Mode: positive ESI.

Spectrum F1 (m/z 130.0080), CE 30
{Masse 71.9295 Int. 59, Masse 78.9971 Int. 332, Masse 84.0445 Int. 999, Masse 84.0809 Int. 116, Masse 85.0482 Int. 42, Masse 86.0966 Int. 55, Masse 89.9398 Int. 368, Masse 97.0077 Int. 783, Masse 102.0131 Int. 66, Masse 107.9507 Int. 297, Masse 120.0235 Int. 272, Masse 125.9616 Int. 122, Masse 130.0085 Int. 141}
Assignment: Likely aluminium adduct ion: AlC3H5NO3+. The spectrum may be mixed. tR 160 s.

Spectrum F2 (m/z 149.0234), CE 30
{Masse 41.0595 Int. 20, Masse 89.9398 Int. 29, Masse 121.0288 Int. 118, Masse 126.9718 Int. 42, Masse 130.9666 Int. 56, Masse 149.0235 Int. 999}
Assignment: Best ion formula, uncertain: C8H5O3+. The spectrum may be mixed. tR 161 s.

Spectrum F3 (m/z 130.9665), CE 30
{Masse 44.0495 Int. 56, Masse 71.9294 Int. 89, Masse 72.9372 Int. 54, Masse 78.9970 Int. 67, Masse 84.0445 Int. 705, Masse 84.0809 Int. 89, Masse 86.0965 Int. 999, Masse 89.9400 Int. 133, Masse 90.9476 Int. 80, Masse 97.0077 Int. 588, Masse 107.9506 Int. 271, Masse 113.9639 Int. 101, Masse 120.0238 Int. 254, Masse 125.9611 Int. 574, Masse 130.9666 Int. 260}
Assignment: No confident formula. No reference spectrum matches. tR 161 s.

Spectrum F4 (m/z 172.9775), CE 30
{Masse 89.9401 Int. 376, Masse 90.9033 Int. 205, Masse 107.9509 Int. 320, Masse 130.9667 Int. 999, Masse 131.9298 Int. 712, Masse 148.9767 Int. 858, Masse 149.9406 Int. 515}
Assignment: Likely inorganic or metal-containing ion. tR 161 s.

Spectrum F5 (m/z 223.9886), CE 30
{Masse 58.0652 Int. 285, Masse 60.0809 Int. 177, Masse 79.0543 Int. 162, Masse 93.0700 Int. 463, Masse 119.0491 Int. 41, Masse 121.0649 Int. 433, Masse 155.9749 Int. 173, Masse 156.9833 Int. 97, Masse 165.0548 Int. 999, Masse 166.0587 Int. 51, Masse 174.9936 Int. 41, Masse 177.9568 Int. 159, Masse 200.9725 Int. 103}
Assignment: No confident formula. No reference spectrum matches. The spectrum may be mixed. tR 161 s.

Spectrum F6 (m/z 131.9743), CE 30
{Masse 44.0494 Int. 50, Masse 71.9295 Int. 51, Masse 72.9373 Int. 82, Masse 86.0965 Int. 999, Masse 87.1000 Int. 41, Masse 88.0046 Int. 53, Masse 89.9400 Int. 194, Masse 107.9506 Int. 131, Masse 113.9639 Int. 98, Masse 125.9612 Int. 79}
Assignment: Likely iron adduct ion: FeC2H6NO2+. A better scan would help confirm this. tR 161 s.

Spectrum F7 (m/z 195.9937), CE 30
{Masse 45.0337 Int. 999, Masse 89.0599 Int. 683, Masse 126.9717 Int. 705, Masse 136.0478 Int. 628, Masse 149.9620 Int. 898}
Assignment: Likely inorganic or metal-containing ion. A better scan would help confirm this. tR 161 s.

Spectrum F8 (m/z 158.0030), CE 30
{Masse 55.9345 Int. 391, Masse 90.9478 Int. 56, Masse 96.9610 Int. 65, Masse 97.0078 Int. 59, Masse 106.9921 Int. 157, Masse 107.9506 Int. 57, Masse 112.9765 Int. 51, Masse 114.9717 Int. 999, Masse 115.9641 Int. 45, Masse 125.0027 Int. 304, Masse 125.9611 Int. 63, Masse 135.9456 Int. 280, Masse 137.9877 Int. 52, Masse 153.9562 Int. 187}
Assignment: Likely inorganic or metal-containing ion. tR 161 s.

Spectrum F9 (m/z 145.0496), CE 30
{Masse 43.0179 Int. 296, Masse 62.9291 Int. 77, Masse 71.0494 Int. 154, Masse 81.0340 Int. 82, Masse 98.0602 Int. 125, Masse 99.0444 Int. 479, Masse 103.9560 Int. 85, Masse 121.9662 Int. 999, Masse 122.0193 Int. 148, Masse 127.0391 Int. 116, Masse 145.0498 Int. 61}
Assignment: Ion formula C6H9O4+; adduct and structure open. Much of the strong signal is not assigned to this ion. tR 161 s.

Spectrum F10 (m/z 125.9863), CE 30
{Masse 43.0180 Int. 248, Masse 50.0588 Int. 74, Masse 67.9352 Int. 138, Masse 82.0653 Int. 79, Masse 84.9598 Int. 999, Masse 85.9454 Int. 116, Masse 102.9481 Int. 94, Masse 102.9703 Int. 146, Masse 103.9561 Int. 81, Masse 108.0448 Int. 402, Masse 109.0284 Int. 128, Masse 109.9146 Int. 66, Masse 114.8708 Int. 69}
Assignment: Likely inorganic or metal-containing ion. tR 162 s.

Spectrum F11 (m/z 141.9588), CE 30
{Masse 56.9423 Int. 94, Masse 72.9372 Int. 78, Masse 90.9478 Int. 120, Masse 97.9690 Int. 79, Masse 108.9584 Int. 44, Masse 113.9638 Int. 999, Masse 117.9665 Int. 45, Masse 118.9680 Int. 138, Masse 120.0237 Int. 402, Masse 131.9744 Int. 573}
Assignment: Likely inorganic or metal-containing ion. tR 162 s.

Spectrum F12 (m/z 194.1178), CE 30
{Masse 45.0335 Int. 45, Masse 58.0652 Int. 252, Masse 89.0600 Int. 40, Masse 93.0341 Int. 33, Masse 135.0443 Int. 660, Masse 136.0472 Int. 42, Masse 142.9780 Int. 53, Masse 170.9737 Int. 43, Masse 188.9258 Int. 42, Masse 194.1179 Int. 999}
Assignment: Tentatively (4-carboxyphenyl)methyl-trimethylazanium, C[N+](C)(C)Cc1ccc(C(=O)O)cc1 (C11H16NO2, [M]+). tR 162 s.
Assigned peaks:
  m/z 45.0335 C2H5O+
  m/z 58.0652 C3H8N+
  m/z 93.0341 C6H5O+
  m/z 135.0443 C8H7O2+ (loss of C3H9N)
  m/z 194.1179 precursor
Possible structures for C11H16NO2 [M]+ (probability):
  (4-carboxyphenyl)methyl-trimethylazanium, C[N+](C)(C)Cc1ccc(C(=O)O)cc1 0.55
  (3-carboxyphenyl)methyl-trimethylazanium, C[N+](C)(C)Cc1cccc(C(=O)O)c1 0.06
  not listed 0.39

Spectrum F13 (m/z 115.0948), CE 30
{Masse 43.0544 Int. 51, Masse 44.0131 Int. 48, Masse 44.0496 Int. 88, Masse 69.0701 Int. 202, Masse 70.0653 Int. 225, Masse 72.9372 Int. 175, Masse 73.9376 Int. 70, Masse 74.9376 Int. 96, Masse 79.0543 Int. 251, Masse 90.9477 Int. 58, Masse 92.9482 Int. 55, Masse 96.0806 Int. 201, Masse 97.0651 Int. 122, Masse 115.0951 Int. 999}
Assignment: Best ion formula, uncertain: C6H12NO+. The selected precursor is its M+1 isotope peak. The spectrum may be mixed. tR 162 s.

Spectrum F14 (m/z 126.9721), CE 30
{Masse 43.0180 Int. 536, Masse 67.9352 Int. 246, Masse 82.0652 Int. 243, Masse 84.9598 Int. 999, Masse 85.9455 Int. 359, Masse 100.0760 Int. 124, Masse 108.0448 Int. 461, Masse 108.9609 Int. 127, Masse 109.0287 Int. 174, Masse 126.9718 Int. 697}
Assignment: Likely inorganic or metal-containing ion. The spectrum may be mixed. tR 162 s.

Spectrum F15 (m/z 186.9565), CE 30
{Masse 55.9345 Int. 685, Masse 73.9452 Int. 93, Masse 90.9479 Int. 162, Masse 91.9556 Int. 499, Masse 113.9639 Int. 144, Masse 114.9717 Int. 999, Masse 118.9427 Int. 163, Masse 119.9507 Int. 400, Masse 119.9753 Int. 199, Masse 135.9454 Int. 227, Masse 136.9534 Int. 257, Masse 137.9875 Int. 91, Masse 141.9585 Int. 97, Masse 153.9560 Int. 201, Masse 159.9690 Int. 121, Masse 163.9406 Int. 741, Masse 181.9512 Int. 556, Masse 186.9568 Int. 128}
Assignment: Likely inorganic or metal-containing ion. tR 162 s.

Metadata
Species: Thermus thermophilus
Mass spectrometer: Thermo Orbitrap Exploris 120
Method: positive ion mode
Group: thermophile
Treatment: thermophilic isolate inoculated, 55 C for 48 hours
Material: sterilized milk culture
Strain: isolate AR1
Sample: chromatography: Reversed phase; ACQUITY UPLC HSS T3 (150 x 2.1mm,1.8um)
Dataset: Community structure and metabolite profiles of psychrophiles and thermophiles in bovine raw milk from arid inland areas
